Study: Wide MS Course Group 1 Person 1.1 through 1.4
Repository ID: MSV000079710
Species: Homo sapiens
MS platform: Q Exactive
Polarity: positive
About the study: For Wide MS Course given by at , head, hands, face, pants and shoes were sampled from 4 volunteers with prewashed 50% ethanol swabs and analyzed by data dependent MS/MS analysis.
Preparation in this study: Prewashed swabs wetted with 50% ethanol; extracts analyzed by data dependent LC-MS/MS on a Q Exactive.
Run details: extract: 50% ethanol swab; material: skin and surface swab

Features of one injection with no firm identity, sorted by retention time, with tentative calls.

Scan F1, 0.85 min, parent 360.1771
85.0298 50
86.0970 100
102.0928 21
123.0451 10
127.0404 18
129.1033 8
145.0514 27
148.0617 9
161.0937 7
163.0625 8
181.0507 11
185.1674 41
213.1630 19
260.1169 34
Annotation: Fragments with one fitting formula: 86.0970 C5H12N+. Often a marker: 86.0970 (leucine or isoleucine immonium); isomers are possible.

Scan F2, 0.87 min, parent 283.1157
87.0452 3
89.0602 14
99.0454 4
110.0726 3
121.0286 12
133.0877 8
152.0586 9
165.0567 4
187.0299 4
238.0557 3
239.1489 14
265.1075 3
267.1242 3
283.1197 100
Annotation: Fragments with one fitting formula: 89.0602 C4H9O2+. Often a marker: 89.0602 (polyethylene glycol unit); isomers are possible.

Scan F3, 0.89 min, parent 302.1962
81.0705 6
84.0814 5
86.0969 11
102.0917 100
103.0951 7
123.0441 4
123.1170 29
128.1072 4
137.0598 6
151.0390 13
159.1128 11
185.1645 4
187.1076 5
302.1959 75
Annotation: [M+H]+ of C15H27NO5; best candidate, uncertain: CC1(C)CC(OC(=O)CCC(=O)O)CC(C)(C)N1CCO.
Possible structures for C15H27NO5 [M+H]+ (probability): CC1(C)CC(OC(=O)CCC(=O)O)CC(C)(C)N1CCO 0.70; not listed 0.30
Assigned peaks: 81.0705: C6H9+; 84.0814: C5H10N+; 86.0969: C5H12N+; 102.0917: C5H12NO+; 123.1170: C9H15+ (loss of C6H13NO5); 128.1072: C7H14NO+ (loss of C8H14O4); 137.0598: C8H9O2+ (loss of C7H19NO3); 151.0390: C8H7O3+ (loss of C7H21NO2); 302.1959: precursor

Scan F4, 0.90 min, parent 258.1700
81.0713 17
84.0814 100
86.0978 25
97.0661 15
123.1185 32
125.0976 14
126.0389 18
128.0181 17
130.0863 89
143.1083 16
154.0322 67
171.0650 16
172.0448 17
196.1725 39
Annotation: Fragments with one fitting formula: 130.0863 C6H12NO2+, 84.0814 C5H10N+. Often a marker: 84.0814 (lysine or pipecolate immonium); isomers are possible.

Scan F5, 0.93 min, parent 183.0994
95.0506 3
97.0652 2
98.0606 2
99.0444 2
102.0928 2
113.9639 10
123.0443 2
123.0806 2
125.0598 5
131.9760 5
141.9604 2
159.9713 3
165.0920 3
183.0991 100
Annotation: Fragments with one fitting formula: 125.0598 C7H9O2+, 123.0443 C7H7O2+.

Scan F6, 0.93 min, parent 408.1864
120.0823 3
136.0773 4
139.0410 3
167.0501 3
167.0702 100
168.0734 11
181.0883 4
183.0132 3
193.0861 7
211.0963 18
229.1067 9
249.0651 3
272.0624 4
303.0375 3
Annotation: [M+NH4]+ of C17H26O10; a weak lead is COc1cc(CC(O)CO)cc(OC)c1OC1OC(CO)C(O)C(O)C1O or something close to it.
Possible structures for C17H26O10 [M+NH4]+ (probability): COc1cc(CC(O)CO)cc(OC)c1OC1OC(CO)C(O)C(O)C1O 0.52; Todatriol glucoside, COc1cc(CC(O)COC2OC(CO)C(O)C(O)C2O)cc(O)c1OC 0.10; COc1cc(CC(O)COC2OC(CO)C(O)C(O)C2O)cc(OC)c1O 0.06; not listed 0.32
Assigned peaks: 167.0702: C9H11O3+; 193.0861: C11H13O3+; 211.0963: C11H15O4+ (loss of C6H15NO6); 229.1067: C11H17O5+ (loss of C6H13NO5)

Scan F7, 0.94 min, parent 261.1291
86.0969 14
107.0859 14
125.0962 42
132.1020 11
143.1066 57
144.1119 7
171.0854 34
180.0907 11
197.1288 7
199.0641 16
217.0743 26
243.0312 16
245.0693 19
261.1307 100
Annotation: Fragments with one fitting formula: 107.0859 C8H11+, 86.0969 C5H12N+. Often a marker: 86.0969 (leucine or isoleucine immonium); isomers are possible.

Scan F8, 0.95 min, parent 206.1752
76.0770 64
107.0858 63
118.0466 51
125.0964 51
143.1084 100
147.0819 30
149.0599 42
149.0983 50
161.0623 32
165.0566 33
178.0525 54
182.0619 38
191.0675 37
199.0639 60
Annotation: C10H24NO3+; most likely C10H20O3 as [M+NH4]+. No structure assigned. Much of the strong signal is not assigned to this ion.

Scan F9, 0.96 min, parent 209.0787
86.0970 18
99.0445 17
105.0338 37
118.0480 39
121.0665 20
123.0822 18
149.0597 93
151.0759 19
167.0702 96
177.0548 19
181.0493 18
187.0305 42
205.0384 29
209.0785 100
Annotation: Fragments with one fitting formula: 99.0445 C5H7O2+.

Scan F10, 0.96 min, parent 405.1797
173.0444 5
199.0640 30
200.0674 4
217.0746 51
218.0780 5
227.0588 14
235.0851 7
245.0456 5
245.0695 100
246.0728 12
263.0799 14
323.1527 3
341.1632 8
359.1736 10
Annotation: Ranked ion formulas (unconfirmed): C16H29N4O6S+ 0.29. Mass differences fit CH2O2 to 359.1736.

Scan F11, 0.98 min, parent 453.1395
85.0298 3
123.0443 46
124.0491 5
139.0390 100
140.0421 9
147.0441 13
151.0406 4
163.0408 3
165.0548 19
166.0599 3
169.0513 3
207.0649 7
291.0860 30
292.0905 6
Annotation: [M+H]+ of C21H24O11; a weak lead is Catechin 7-O-glucopyranoside, OCC1OC(Oc2cc(O)c3c(c2)OC(c2ccc(O)c(O)c2)C(O)C3)C(O)C(O)C1O or something close to it. Class: Flavonoids.
Possible structures for C21H24O11 [M+H]+ (probability): Catechin 7-O-glucopyranoside, OCC1OC(Oc2cc(O)c3c(c2)OC(c2ccc(O)c(O)c2)C(O)C3)C(O)C(O)C1O 0.50; Catechin-5-O-glucoside, OCC1OC(Oc2cc(O)cc3c2CC(O)C(c2ccc(O)c(O)c2)O3)C(O)C(O)C1O 0.17; Catechin 4'-O-glucopyranoside, OCC1OC(Oc2ccc(C3Oc4cc(O)cc(O)c4CC3O)cc2O)C(O)C(O)C1O 0.07; Catechin 3'-glucoside, OCC1OC(Oc2cc(C3Oc4cc(O)cc(O)c4CC3O)ccc2O)C(O)C(O)C1O 0.05; not listed 0.21
Assigned peaks: 123.0443: C7H7O2+; 139.0390: C7H7O3+; 147.0441: C9H7O2+; 165.0548: C9H9O3+; 207.0649: C11H11O4+; 291.0860: C15H15O6+ (loss of C6H10O5)

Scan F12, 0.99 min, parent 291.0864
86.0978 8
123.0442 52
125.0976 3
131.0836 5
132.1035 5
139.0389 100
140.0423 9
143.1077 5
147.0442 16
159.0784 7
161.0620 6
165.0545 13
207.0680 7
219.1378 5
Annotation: [M+H]+ of C15H14O6; best candidate, uncertain: epicatechin, Oc1cc(O)c2c(c1)OC(c1ccc(O)c(O)c1)C(O)C2. A better scan would help confirm this.
Possible structures for C15H14O6 [M+H]+ (probability): epicatechin, Oc1cc(O)c2c(c1)OC(c1ccc(O)c(O)c1)C(O)C2 0.57; Oc1cc(O)c(CC2OC2c2ccc(O)c(O)c2)c(O)c1 0.03; 2-(2,3-dihydroxyphenyl)-3,4-dihydro-2H-chromene-3,5,7-triol, Oc1cc(O)c2c(c1)OC(c1cccc(O)c1O)C(O)C2 0.03; not listed 0.37
Assigned peaks: 123.0442: C7H7O2+ (loss of C8H8O4); 139.0389: C7H7O3+ (loss of C8H8O3); 147.0442: C9H7O2+ (loss of C6H8O4); 165.0545: C9H9O3+ (loss of C6H6O3)

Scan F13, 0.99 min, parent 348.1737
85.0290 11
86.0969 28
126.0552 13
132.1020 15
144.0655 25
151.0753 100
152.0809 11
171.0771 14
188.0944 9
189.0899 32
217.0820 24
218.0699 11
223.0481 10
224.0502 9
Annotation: Fragments with one fitting formula: 144.0655 C6H10NO3+, 132.1020 C6H14NO2+, 126.0552 C6H8NO2+, 86.0969 C5H12N+, 85.0290 C4H5O2+. Often a marker: 86.0969 (leucine or isoleucine immonium); isomers are possible.

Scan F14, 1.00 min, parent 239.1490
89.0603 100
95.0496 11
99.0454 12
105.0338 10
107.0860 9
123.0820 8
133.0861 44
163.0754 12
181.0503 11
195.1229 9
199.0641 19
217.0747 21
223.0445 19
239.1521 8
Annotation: [M+H]+ of C10H22O6; a weak lead is pentaethylene glycol, OCCOCCOCCOCCOCCO or something close to it.
Possible structures for C10H22O6 [M+H]+ (probability): pentaethylene glycol, OCCOCCOCCOCCOCCO 0.43; not listed 0.57
Assigned peaks: 89.0603: C4H9O2+ (loss of C6H14O4); 95.0496: C6H7O+ (loss of C4H16O5); 105.0338: C7H5O+ (loss of C3H18O5); 107.0860: C8H11+ (loss of C2H12O6); 133.0861: C6H13O3+ (loss of C4H10O3); 195.1229: C8H19O5+ (loss of C2H4O)

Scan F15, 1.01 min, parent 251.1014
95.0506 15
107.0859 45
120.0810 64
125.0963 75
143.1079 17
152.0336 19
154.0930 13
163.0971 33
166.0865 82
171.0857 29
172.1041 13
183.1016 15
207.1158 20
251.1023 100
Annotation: Fragments with one fitting formula: 120.0810 C8H10N+, 107.0859 C8H11+. Often a marker: 120.0810 (phenylalanine immonium); isomers are possible.

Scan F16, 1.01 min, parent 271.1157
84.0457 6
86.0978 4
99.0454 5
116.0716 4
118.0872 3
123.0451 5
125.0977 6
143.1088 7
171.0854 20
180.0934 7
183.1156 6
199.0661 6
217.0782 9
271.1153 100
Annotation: Fragments with one fitting formula: 118.0872 C5H12NO2+.

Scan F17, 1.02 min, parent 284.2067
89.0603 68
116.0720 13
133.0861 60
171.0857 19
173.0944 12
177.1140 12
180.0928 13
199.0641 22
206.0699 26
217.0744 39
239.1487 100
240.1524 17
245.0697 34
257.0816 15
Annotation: The ion is C12H30NO6+. A better scan would help confirm this.

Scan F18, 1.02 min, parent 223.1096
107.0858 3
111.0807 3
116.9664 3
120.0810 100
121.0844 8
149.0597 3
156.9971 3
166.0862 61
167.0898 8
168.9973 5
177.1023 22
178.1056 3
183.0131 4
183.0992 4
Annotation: [M+H]+ of C11H14N2O3; a weak lead is Glycyl-phenylalanine, NCC(=O)NC(Cc1ccccc1)C(=O)O or something close to it.
Possible structures for C11H14N2O3 [M+H]+ (probability): Glycyl-phenylalanine, NCC(=O)NC(Cc1ccccc1)C(=O)O 0.11; not listed 0.89
Assigned peaks: 120.0810: C8H10N+ (loss of C3H5NO3); 166.0862: C9H12NO2+ (loss of C2H3NO); 177.1023: C10H13N2O+ (loss of CH2O2)

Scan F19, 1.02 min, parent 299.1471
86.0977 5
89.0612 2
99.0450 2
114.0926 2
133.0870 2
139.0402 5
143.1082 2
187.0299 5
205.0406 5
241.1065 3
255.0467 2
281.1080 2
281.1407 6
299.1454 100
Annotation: Fragments with one fitting formula: 99.0450 C5H7O2+.

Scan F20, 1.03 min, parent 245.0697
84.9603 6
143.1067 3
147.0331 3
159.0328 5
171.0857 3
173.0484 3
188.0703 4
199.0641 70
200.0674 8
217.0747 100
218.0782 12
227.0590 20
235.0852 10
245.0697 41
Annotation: Likely metal adduct ion.

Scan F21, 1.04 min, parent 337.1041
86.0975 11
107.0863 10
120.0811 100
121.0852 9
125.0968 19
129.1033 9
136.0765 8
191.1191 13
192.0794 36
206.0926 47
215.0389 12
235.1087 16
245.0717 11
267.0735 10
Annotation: Fragments with one fitting formula: 136.0765 C8H10NO+, 120.0811 C8H10N+, 107.0863 C8H11+. Often a marker: 120.0811 (phenylalanine immonium); isomers are possible.

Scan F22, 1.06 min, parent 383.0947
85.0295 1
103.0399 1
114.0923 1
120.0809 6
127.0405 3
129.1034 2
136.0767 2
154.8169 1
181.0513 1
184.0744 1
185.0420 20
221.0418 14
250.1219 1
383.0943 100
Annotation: Mass differences fit C6H10O5 to 221.0418. Fragments with one fitting formula: 120.0809 C8H10N+, 114.0923 C6H12NO+. Often a marker: 120.0809 (phenylalanine immonium); isomers are possible.

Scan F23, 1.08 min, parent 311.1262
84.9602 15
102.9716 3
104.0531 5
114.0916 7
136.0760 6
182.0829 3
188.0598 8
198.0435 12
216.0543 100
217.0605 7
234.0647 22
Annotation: Fragments with one fitting formula: 136.0760 C8H10NO+, 114.0916 C6H12NO+.

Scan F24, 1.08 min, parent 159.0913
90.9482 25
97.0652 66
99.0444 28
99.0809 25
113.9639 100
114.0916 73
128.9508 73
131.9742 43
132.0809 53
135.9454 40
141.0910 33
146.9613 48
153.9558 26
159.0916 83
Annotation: Best ion formula, uncertain: C10H11N2+. The call may need more than this one scan. Much of the strong signal is not assigned to this ion.

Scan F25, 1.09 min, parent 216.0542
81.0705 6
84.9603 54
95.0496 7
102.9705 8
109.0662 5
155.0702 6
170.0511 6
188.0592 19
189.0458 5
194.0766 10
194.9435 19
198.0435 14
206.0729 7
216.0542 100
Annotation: Mass differences fit H2O to 198.0435, CO to 188.0592. Fragments with one fitting formula: 95.0496 C6H7O+, 81.0705 C6H9+.

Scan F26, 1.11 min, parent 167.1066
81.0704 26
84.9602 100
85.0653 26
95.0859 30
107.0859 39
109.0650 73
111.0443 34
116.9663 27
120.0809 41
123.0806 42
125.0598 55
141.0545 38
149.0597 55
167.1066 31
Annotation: Mass differences fit C3H6 to 125.0598, C4H8 to 111.0443, C2H4O2 to 107.0859. Fragments with one fitting formula: 125.0598 C7H9O2+, 120.0809 C8H10N+, 111.0443 C6H7O2+, 109.0650 C7H9O+, 107.0859 C8H11+, 95.0859 C7H11+, 85.0653 C5H9O+, 81.0704 C6H9+. Often a marker: 120.0809 (phenylalanine immonium); isomers are possible.

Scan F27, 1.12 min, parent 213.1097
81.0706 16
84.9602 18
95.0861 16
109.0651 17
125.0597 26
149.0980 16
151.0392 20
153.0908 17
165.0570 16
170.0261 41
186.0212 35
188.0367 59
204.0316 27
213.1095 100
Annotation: No annotation.

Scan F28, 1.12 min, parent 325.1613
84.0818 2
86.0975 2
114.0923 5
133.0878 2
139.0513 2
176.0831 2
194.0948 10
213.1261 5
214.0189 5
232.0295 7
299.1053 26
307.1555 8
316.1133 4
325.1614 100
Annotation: Best ion formula, uncertain: C15H26NaO6+. The call may need more than this one scan.

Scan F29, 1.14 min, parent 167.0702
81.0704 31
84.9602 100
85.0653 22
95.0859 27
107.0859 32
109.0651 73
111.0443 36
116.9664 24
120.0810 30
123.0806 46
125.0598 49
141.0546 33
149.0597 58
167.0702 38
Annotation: Mass differences fit H2O to 149.0597, C2H2O to 125.0598, C3H2O3 to 81.0704. Fragments with one fitting formula: 125.0598 C7H9O2+, 111.0443 C6H7O2+, 109.0651 C7H9O+, 107.0859 C8H11+, 95.0859 C7H11+, 85.0653 C5H9O+, 81.0704 C6H9+.
